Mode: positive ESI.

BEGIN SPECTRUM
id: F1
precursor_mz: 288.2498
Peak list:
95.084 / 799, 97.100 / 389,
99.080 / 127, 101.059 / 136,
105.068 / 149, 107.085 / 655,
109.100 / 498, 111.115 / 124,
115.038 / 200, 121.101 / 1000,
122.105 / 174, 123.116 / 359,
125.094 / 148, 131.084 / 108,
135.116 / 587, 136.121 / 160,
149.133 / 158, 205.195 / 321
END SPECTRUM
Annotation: Tentative composition C16H34NO3+. Retention time: 9.5 min.
Fragment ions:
  95.084 C7H11+
  97.100 C7H13+
  99.080 C6H11O+
  101.059 C5H9O2+
  105.068 C8H9+
  107.085 C8H11+
  109.100 C8H13+
  111.115 C8H15+
  115.038 C5H7O3+
  121.101 C9H13+
  123.116 C9H15+
  125.094 C8H13O+
  131.084 C10H11+
  135.116 C10H15+
  149.133 C11H17+
  205.195 C15H25+ (CH9NO3 lost)

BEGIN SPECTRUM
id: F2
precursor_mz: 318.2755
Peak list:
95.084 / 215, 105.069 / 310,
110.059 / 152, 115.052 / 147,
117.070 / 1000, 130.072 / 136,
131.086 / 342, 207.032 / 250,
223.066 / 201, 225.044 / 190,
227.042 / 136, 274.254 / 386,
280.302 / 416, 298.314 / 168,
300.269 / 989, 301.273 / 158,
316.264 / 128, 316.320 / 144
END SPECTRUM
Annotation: Tentative composition C21H36NO+. Retention time: 9.6 min.
Fragment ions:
  95.084 C7H11+
  105.069 C8H9+
  110.059 C6H8NO+
  115.052 C9H7+
  117.070 C9H9+
  131.086 C10H11+
  274.254 C19H32N+ (C2H4O lost)
  300.269 C21H34N+ (H2O lost)

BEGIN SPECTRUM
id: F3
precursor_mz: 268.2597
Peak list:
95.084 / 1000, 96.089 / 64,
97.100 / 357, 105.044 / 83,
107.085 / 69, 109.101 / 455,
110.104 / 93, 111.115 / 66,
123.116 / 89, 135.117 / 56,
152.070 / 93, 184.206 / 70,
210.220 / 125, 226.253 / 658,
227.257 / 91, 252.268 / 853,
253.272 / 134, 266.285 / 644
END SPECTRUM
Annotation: Ranked ion formulas (unconfirmed): C17H34NO+ 0.40. Low-mass fragments fit 111.115 C8H15+, 97.100 C7H13+. Retention time: 9.6 min.

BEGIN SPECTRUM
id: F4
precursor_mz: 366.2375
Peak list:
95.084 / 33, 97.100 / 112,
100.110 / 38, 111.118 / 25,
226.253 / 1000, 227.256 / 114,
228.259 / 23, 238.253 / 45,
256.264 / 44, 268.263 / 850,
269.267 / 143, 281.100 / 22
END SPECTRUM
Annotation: Losses from the precursor: H3PO4 to 268.263. Low-mass fragments fit 97.100 C7H13+. Retention time: 9.7 min.

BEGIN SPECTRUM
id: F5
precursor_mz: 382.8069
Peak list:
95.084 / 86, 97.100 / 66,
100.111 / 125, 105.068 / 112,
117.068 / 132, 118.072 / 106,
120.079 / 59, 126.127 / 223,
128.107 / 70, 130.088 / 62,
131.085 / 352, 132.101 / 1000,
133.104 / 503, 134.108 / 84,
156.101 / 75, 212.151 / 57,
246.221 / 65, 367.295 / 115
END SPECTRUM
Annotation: Low-mass fragments fit 126.127 C8H16N+, 100.111 C6H14N+, 97.100 C7H13+. Retention time: 9.7 min.

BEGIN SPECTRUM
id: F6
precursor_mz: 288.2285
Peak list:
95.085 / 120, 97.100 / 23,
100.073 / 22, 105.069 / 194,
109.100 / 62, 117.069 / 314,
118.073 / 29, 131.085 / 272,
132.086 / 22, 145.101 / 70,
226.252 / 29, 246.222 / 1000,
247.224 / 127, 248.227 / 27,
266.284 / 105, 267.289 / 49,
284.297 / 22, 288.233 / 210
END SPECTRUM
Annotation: Tentative composition C19H30NO+. Retention time: 9.7 min.
Fragment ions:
  95.085 C7H11+
  105.069 C8H9+
  109.100 C8H13+
  117.069 C9H9+
  131.085 C10H11+
  145.101 C11H13+
  246.222 C17H28N+ (C2H2O lost)
  288.233 C19H30NO+ (precursor)

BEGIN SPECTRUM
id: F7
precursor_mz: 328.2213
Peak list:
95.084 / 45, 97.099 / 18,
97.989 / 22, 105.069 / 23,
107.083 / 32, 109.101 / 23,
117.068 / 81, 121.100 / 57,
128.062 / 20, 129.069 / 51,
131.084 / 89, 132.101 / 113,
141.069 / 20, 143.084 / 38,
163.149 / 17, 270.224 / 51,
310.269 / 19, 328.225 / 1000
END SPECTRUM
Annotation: C19H31NNaO2+; most likely C19H31NO2 as [M+Na]+. No structure assigned. This ion alone may not settle the call. Retention time: 9.7 min.
Fragment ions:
  97.099 C7H13+
  105.069 C8H9+
  109.101 C8H13+
  121.100 C9H13+
  129.069 C10H9+
  132.101 C6H14NO2+
  141.069 C11H9+
  143.084 C11H11+
  163.149 C12H19+
  328.225 C19H31NNaO2+ (precursor)

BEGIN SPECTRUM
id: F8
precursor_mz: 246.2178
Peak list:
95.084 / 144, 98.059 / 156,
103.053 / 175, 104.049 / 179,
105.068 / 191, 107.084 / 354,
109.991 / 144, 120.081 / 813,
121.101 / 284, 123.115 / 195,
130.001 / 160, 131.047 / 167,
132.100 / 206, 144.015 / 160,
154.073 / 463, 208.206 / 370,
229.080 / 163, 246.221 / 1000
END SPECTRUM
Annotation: The ion is C17H28N+. May be an in-source fragment. Retention time: 9.8 min.

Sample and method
Organism or sample type: Photorhabdus or Xenorhabdus
Acquired on: impact
Preparation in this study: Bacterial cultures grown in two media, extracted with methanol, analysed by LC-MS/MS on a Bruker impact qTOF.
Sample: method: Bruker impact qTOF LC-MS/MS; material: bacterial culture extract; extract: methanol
Data set: PhotoXeno Thai screen
Keywords: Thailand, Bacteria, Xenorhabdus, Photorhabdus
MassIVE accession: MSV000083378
